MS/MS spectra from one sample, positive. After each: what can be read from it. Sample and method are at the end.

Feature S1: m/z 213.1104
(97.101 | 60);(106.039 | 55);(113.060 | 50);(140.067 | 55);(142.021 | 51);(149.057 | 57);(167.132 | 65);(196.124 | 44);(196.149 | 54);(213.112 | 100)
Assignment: Composition C9H18NaO4+; not identified further. Another ion of the same compound would help confirm this. Retention time: 3.4 min.

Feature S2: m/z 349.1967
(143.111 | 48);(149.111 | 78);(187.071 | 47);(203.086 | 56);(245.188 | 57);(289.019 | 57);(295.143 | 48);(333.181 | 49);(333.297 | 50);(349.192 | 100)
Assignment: No formula scored well. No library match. Retention time: 3.7 min.

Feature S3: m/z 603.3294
(193.098 | 14);(252.075 | 12);(255.142 | 11) C10H23O7+;(296.224 | 13);(313.161 | 100);(314.163 | 23);(409.208 | 10);(450.777 | 14);(493.111 | 11);(567.161 | 10)
Assignment: C28H52NaO12+; most likely C14H26O6 as [2M+Na]+. No structure assigned. Another ion of the same compound would help confirm this. Retention time: 4.1 min.

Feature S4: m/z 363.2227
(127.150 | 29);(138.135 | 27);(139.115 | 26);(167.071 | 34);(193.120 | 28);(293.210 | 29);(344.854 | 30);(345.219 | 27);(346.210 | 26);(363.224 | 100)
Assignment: No formula scored well. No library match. Retention time: 4.3 min.

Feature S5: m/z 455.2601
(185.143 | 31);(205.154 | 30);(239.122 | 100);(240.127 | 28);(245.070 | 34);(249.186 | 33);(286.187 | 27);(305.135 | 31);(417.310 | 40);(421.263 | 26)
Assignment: Composition C22H40NaO8+; not identified further. Another ion of the same compound would help confirm this. Much of the strong signal is not assigned to this ion. Retention time: 4.4 min.

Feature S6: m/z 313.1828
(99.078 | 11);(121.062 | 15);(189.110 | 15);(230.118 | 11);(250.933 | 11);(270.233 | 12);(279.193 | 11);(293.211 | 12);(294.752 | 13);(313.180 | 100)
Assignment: Neutral losses: H2S to 279.193. No formula scored well. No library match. Retention time: 4.9 min.

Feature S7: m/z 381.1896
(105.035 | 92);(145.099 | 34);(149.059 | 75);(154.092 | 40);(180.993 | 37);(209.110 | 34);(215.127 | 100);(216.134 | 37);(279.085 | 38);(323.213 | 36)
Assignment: No formula scored well. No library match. Retention time: 5.2 min.

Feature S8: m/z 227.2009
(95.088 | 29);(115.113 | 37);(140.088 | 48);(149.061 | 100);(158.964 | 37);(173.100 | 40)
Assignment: Best ion formula, uncertain: C14H27O2+. Much of the strong signal is not assigned to this ion. Retention time: 5.2 min.

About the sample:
Source: Homo sapiens
MS platform: maXis
Clinical group: healthy
Method: C18 positive ESI, maXis Q-TOF
Material: skin swab, Face
Time: week 5.5
Treatment: common beauty products applied
Project: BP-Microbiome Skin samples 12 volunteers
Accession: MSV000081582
